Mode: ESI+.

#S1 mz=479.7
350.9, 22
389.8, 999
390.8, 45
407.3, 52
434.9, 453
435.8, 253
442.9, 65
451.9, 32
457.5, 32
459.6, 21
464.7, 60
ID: Reads as inorganic or metal-containing ion. (p = 0.65) The spectrum may be mixed. Elutes at 6327 s. CE 35.

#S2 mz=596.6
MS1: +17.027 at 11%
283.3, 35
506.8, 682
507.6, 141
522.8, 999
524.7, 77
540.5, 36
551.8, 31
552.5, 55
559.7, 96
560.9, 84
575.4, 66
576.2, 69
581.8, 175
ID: Reads as inorganic or metal-containing ion. (p = 0.65). Elutes at 6329 s. CE 35.

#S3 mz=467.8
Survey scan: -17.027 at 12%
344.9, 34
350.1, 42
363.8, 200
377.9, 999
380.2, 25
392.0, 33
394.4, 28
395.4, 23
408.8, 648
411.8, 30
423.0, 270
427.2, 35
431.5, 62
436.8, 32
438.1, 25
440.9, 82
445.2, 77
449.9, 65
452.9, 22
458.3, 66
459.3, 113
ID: Reads as inorganic or metal-containing ion. (p = 0.65). Elutes at 6329 s. CE 35.

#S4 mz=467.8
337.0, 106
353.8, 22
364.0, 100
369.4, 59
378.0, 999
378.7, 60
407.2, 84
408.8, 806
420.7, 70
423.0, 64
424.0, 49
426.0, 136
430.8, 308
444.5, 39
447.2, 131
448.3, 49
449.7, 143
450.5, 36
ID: Reads as inorganic or metal-containing ion. (p = 0.65). Elutes at 6332 s. CE 35.

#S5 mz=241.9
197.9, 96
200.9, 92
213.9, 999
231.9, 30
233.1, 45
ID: Reads as inorganic or metal-containing ion. (p = 0.65). Elutes at 6337 s. CE 35.

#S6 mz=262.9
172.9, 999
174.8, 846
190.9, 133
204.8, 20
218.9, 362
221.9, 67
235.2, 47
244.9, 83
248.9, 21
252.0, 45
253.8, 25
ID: Reads as inorganic or metal-containing ion. (p = 0.65). Elutes at 6339 s. CE 35.

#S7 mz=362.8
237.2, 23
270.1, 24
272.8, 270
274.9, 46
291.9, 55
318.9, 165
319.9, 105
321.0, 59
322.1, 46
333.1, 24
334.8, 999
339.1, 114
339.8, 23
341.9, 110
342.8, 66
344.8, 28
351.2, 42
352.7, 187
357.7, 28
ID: Reads as inorganic or metal-containing ion. (p = 0.65). Elutes at 6339 s. CE 35.

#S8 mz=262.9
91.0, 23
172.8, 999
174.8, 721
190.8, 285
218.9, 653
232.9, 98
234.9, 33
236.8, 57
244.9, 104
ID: Reads as inorganic or metal-containing ion. (p = 0.65). Elutes at 6341 s. CE 35.

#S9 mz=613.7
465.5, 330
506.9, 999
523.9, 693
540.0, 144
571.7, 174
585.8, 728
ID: Reads as inorganic or metal-containing ion. (p = 0.65) The spectrum may be mixed. Elutes at 6344 s. CE 35.

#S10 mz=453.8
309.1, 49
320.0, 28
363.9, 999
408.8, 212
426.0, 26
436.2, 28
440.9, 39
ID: Reads as inorganic or metal-containing ion. (p = 0.65). Elutes at 6346 s. CE 35.

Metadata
Mass spectrometer: LTQ-FT (Thermo Fisher Scientific)
Run details: blank or medium control
Project: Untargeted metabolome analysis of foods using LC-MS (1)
